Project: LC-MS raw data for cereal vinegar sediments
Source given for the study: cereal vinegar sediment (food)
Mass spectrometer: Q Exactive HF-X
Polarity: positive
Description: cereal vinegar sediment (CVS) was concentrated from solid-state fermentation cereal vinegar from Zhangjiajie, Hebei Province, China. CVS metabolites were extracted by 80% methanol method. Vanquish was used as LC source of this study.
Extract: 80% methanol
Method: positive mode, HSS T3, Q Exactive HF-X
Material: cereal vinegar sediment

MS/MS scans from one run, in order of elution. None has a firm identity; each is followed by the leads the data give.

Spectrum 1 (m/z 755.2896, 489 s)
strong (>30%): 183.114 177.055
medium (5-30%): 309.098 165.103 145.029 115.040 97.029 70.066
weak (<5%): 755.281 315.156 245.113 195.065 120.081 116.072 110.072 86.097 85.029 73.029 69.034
Low-mass fragments fit 115.040 C5H7O3+, 97.029 C5H5O2+, 70.066 C4H8N+. Possible markers: 70.066 (proline immonium). No formula scored well. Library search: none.

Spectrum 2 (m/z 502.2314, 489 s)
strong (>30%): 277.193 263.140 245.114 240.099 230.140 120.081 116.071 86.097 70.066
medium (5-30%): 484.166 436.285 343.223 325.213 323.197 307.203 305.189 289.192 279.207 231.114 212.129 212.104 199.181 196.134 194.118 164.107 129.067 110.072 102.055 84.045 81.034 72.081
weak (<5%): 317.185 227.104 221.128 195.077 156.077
C24H32N5O7+; most likely C24H31N5O7 as [M+H]+. No structure assigned. Confidence 0.87.
Annotated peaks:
70.066 = C4H8N+
72.081 = C4H10N+
81.034 = C5H5O+
84.045 = C4H6NO+
86.097 = C5H12N+
102.055 = C4H8NO2+
110.072 = C5H8N3+
116.071 = C5H10NO2+
120.081 = C8H10N+
129.067 = C5H9N2O2+
156.077 = C6H10N3O2+
164.107 = C10H14NO+
194.118 = C11H16NO2+
195.077 = C9H11N2O3+
196.134 = C11H18NO2+
199.181 = C11H23N2O+
212.104 = C9H14N3O3+
212.129 = C11H18NO3+
227.104 = C10H15N2O4+
230.140 = C11H20NO4+
231.114 = C13H15N2O2+
240.099 = C10H14N3O4+
245.114 = C10H17N2O5+
263.140 = C14H19N2O3+
277.193 = C16H25N2O2+
289.192 = C17H25N2O2+
307.203 = C17H27N2O3+

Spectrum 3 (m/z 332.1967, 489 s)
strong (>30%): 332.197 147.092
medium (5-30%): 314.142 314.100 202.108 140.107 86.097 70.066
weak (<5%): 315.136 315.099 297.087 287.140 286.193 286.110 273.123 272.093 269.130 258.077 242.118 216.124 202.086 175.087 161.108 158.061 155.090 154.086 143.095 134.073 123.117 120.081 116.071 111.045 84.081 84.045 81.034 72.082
Best ion formula, uncertain: C18H26N3O3+. Another ion of the same compound would help confirm this. Confidence 0.76.
Annotated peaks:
70.066 = C4H8N+
72.082 = C4H10N+
81.034 = C5H5O+
84.045 = C4H6NO+
84.081 = C5H10N+
86.097 = C5H12N+
111.045 = C6H7O2+
116.071 = C5H10NO2+
120.081 = C8H10N+
123.117 = C9H15+
140.107 = C8H14NO+
147.092 = C9H11N2+
154.086 = C8H12NO2+
158.061 = C10H8NO+
161.108 = C10H13N2+
175.087 = C10H11N2O+
202.086 = C12H12NO2+
242.118 = C15H16NO2+ loss of C3H10N2O
269.130 = C16H17N2O2+ loss of C2H9NO
286.193 = C17H24N3O+ loss of CH2O2
287.140 = C16H19N2O3+ loss of C2H7N
332.197 = C18H26N3O3+ (precursor)

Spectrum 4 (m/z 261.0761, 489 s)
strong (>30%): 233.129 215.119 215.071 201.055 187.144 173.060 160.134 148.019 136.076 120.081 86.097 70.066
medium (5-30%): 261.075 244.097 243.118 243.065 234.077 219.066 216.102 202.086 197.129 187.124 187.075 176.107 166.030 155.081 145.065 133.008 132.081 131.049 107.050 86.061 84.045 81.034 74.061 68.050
Losses from the precursor: C2H2O to 219.066, CH2O2 to 215.071, C2H4O2 to 201.055. Low-mass fragments fit 107.050 C7H7O+, 86.097 C5H12N+, 86.061 C4H8NO+, 84.045 C4H6NO+, 81.034 C5H5O+, 74.061 C3H8NO+, 70.066 C4H8N+, 68.050 C4H6N+. Possible markers: 86.097 (leucine or isoleucine immonium), 70.066 (proline immonium). No formula scored well. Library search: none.

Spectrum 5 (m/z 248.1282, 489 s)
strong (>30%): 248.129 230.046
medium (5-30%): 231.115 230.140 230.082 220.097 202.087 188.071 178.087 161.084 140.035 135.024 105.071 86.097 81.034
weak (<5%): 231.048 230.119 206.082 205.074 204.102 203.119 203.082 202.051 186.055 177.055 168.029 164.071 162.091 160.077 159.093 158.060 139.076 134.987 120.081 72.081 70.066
Best ion formula, uncertain: C14H18NO3+.

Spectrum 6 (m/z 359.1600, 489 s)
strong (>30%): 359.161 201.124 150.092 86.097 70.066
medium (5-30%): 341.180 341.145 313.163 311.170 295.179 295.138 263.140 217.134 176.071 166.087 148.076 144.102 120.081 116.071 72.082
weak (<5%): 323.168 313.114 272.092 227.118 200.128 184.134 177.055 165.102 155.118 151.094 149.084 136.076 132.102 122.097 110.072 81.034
Best ion formula, uncertain: C19H23N2O5+. Another ion of the same compound would help confirm this. Confidence 0.85.
Annotated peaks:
70.066 = C4H8N+
72.082 = C4H10N+
86.097 = C5H12N+
116.071 = C5H10NO2+
120.081 = C8H10N+
144.102 = C7H14NO2+
148.076 = C9H10NO+
150.092 = C9H12NO+
166.087 = C9H12NO2+
176.071 = C10H10NO2+
177.055 = C10H9O3+
201.124 = C9H17N2O3+
217.134 = C13H17N2O+
263.140 = C14H19N2O3+ loss of C5H4O2
272.092 = C15H14NO4+ loss of C4H9NO
359.161 = C19H23N2O5+ (precursor)

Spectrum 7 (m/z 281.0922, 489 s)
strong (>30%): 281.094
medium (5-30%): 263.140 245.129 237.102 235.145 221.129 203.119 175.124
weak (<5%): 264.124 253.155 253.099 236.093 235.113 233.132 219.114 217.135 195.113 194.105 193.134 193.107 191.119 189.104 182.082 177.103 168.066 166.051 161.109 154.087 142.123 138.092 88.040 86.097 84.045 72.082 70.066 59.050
Losses from the precursor: CO to 253.099, CO2 to 237.102. Low-mass fragments fit 161.109 C10H13N2+, 154.087 C8H12NO2+, 142.123 C8H16NO+, 138.092 C8H12NO+, 88.040 C3H6NO2+, 86.097 C5H12N+, 84.045 C4H6NO+, 72.082 C4H10N+, 70.066 C4H8N+, 59.050 C3H7O+. Possible markers: 70.066 (proline immonium). No formula scored well. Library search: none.

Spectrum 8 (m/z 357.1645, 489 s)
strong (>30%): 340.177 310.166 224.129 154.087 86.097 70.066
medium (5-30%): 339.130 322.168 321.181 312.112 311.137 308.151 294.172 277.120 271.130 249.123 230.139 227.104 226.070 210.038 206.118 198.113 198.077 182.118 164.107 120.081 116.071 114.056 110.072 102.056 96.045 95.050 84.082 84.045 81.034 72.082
Best ion formula, uncertain: C16H25N2O7+. Another ion of the same compound would help confirm this. Confidence 0.52.
Annotated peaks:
70.066 = C4H8N+
72.082 = C4H10N+
81.034 = C5H5O+
84.045 = C4H6NO+
84.082 = C5H10N+
86.097 = C5H12N+
95.050 = C6H7O+
96.045 = C5H6NO+
102.056 = C4H8NO2+
114.056 = C5H8NO2+
116.071 = C5H10NO2+
120.081 = C8H10N+
154.087 = C8H12NO2+
182.118 = C10H16NO2+
198.077 = C9H12NO4+
198.113 = C10H16NO3+
206.118 = C12H16NO2+
224.129 = C12H18NO3+
227.104 = C10H15N2O4+
230.139 = C11H20NO4+
271.130 = C12H19N2O5+ loss of C4H6O2
277.120 = C14H17N2O4+ loss of C2H8O3
311.137 = C15H21NO6+•

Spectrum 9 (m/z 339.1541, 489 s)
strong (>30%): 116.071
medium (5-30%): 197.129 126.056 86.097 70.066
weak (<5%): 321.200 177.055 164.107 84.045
C16H23N2O6+; most likely C16H22N2O6 as [M+H]+. No structure assigned. Class: Carboxylic acids and derivatives. Confidence 0.86.
Annotated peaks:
70.066 = C4H8N+
86.097 = C5H12N+
116.071 = C5H10NO2+
126.056 = C6H8NO2+
197.129 = C10H17N2O2+

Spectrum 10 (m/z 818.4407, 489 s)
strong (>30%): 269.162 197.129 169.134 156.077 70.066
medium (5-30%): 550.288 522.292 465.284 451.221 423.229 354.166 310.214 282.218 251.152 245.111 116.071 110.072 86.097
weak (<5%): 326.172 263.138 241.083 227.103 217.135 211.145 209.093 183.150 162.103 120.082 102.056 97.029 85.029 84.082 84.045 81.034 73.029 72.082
Low-mass fragments fit 169.134 C9H17N2O+, 156.077 C6H10N3O2+, 116.071 C5H10NO2+, 110.072 C5H8N3+, 86.097 C5H12N+, 70.066 C4H8N+. Possible markers: 110.072 (histidine immonium), 86.097 (leucine or isoleucine immonium), 70.066 (proline immonium). No formula scored well. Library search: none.

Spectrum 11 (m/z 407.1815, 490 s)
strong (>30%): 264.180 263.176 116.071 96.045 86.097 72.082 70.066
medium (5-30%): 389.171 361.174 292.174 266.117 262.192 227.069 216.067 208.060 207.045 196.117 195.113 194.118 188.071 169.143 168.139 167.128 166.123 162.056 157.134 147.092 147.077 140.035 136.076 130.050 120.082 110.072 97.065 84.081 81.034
Low-mass fragments fit 168.139 C10H18NO+, 166.123 C10H16NO+, 147.077 C5H11N2O3+, 140.035 C6H6NO3+, 136.076 C8H10NO+, 130.050 C5H8NO3+, 120.082 C8H10N+, 116.071 C5H10NO2+, 110.072 C5H8N3+, 97.065 C6H9O+, 96.045 C5H6NO+, 86.097 C5H12N+, 84.081 C5H10N+, 81.034 C5H5O+, 72.082 C4H10N+, 70.066 C4H8N+. Possible markers: 136.076 (tyrosine immonium), 120.082 (phenylalanine immonium), 86.097 (leucine or isoleucine immonium). No formula scored well. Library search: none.

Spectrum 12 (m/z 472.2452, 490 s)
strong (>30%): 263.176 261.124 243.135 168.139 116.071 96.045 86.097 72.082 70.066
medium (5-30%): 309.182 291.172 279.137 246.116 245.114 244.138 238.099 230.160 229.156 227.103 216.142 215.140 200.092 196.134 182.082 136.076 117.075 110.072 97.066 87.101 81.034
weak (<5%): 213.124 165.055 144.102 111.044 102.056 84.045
Low-mass fragments fit 168.139 C10H18NO+, 116.071 C5H10NO2+, 110.072 C5H8N3+, 97.066 C6H9O+, 96.045 C5H6NO+, 86.097 C5H12N+, 81.034 C5H5O+, 72.082 C4H10N+, 70.066 C4H8N+. Possible markers: 86.097 (leucine or isoleucine immonium), 70.066 (proline immonium). No formula scored well. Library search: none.

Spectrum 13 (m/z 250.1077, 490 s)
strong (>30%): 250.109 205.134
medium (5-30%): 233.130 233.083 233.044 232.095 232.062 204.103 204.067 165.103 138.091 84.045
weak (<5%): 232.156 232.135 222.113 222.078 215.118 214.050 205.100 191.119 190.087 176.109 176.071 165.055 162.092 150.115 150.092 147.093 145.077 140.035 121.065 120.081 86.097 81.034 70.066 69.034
Best ion formula, uncertain: C13H16NO4+. This scan alone may not settle the call. Some main peaks are unassigned, so the spectrum may be mixed.

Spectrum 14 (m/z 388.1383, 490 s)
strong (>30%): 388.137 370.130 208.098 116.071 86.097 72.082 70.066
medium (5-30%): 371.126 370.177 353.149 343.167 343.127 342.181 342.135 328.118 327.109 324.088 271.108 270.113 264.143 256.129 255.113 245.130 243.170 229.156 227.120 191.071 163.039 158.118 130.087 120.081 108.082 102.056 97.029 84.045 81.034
Losses from the precursor: H2O to 370.130, CH2O2 to 342.135. Low-mass fragments fit 130.087 C6H12NO2+, 120.081 C8H10N+, 116.071 C5H10NO2+, 108.082 C7H10N+, 102.056 C4H8NO2+, 97.029 C5H5O2+, 86.097 C5H12N+, 84.045 C4H6NO+, 81.034 C5H5O+, 72.082 C4H10N+, 70.066 C4H8N+. Possible markers: 86.097 (leucine or isoleucine immonium), 70.066 (proline immonium). No formula scored well. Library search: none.

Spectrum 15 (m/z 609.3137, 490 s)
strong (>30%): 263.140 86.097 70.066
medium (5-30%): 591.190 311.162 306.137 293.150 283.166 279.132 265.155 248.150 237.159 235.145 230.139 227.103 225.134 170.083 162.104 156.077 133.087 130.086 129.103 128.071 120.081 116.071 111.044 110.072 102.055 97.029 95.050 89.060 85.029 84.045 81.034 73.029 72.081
Low-mass fragments fit 156.077 C6H10N3O2+, 133.087 C6H13O3+, 129.103 C6H13N2O+, 128.071 C6H10NO2+, 120.081 C8H10N+, 116.071 C5H10NO2+, 111.044 C6H7O2+, 110.072 C5H8N3+, 102.055 C4H8NO2+, 97.029 C5H5O2+, 95.050 C6H7O+, 89.060 C4H9O2+, 86.097 C5H12N+, 85.029 C4H5O2+, 84.045 C4H6NO+, 81.034 C5H5O+, 73.029 C3H5O2+, 72.081 C4H10N+, 70.066 C4H8N+. Possible markers: 110.072 (histidine immonium), 89.060 (polyethylene glycol unit), 86.097 (leucine or isoleucine immonium). No formula scored well. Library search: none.

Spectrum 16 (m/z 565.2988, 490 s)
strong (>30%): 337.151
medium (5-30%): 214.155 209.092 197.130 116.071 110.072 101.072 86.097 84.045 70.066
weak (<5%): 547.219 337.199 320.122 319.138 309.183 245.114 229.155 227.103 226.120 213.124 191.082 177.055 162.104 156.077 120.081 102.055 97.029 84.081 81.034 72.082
Low-mass fragments fit 116.071 C5H10NO2+, 110.072 C5H8N3+, 101.072 C4H9N2O+, 86.097 C5H12N+, 84.045 C4H6NO+, 70.066 C4H8N+. Possible markers: 70.066 (proline immonium). No formula scored well. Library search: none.
